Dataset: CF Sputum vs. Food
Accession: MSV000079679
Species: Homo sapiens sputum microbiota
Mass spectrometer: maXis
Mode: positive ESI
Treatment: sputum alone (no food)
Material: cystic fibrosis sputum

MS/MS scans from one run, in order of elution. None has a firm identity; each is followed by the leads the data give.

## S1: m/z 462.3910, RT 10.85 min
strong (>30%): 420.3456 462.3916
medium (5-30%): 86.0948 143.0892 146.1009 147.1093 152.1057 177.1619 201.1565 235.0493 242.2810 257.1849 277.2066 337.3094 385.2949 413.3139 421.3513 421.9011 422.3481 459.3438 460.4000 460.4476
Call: Neutral losses: C3H6 to 420.3456. No formula scored well. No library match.

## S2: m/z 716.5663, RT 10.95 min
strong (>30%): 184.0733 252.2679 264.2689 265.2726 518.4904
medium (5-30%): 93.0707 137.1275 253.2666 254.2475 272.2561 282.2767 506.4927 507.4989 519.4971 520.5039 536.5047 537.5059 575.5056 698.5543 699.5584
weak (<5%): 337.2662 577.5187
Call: Neutral losses: H2O to 698.5543, C6H12O6 to 536.5047. Low-mass fragments fit 93.0707 C7H9+. No formula scored well. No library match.

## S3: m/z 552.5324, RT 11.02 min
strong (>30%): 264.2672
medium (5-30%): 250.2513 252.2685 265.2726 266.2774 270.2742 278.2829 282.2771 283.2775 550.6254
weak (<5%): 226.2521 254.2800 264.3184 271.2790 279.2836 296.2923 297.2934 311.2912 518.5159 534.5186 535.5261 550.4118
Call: Tentative composition C35H70NO3+. This scan alone may not settle the call.

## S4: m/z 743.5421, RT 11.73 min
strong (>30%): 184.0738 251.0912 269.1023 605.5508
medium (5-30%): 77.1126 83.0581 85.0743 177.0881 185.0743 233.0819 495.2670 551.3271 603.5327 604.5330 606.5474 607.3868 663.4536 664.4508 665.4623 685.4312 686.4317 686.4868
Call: Tentative composition C41H77NO8P+.

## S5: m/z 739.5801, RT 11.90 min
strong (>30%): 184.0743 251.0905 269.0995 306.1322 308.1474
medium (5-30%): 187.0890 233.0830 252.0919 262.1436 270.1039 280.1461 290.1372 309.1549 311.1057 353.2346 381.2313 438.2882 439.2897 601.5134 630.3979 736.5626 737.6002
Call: No formula scored well. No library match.

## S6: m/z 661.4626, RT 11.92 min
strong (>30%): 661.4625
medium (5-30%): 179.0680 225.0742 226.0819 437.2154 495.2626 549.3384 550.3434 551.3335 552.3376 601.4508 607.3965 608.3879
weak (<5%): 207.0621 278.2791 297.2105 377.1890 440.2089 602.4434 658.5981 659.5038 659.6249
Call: Tentative composition C37H66NaO8+. This spectrum alone may not be enough to confirm it.

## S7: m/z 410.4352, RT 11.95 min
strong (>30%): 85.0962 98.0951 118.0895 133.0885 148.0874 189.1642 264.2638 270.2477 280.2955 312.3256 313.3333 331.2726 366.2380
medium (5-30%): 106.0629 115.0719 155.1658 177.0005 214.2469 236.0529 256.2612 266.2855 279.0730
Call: Tentative composition C27H56NO+.

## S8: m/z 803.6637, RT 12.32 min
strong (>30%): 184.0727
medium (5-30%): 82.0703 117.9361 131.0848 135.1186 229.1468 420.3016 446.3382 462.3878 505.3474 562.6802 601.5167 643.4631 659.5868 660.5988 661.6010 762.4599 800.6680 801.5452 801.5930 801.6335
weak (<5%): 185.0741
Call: Tentative composition C45H92N2O7P+.
Peak formulas, by exact mass: 446.3382 = C24H49NO4P+ | 131.0848 = C10H11+
